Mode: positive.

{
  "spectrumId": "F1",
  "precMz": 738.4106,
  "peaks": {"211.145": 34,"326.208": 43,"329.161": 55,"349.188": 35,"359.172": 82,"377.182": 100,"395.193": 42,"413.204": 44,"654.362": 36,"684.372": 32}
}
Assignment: Losses from the precursor: 3 H2O to 684.372. tR 794 s.

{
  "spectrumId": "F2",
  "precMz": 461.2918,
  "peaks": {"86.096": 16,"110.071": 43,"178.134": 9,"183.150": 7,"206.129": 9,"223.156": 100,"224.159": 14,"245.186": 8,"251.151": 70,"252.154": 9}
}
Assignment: Fragments with one fitting formula: 110.071 C5H8N3+, 86.096 C5H12N+. tR 798 s.

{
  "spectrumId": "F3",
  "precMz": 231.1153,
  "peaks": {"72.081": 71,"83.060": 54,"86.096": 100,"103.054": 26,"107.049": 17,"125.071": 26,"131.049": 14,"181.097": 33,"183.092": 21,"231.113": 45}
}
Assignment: Ion C13H15N2O2+, likely [M+H]+ of C13H14N2O2; structure open. (p = 0.90). tR 810 s.
Peak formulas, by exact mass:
  m/z 72.081 C4H10N+
  m/z 83.060 C4H7N2+
  m/z 103.054 C8H7+
  m/z 107.049 C7H7O+
  m/z 125.071 C6H9N2O+
  m/z 131.049 C9H7O+
  m/z 181.097 C9H13N2O2+ (C4H2 lost)
  m/z 183.092 C12H11N2+ (CH4O2 lost)
  m/z 231.113 precursor
Chance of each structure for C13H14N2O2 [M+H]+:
  2-(2-methylimidazol-1-yl)-3-phenylpropanoic acid, Cc1nccn1C(Cc1ccccc1)C(=O)O (0.26)
  2-(4-methylimidazol-1-yl)-3-phenylpropanoic acid, Cc1cn(C(Cc2ccccc2)C(=O)O)cn1 (0.04)
  not listed (0.70)

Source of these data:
MS platform: maXis
Preparation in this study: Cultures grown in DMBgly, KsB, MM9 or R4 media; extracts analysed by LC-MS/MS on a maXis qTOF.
Medium: MM9
Run type: medium control
Data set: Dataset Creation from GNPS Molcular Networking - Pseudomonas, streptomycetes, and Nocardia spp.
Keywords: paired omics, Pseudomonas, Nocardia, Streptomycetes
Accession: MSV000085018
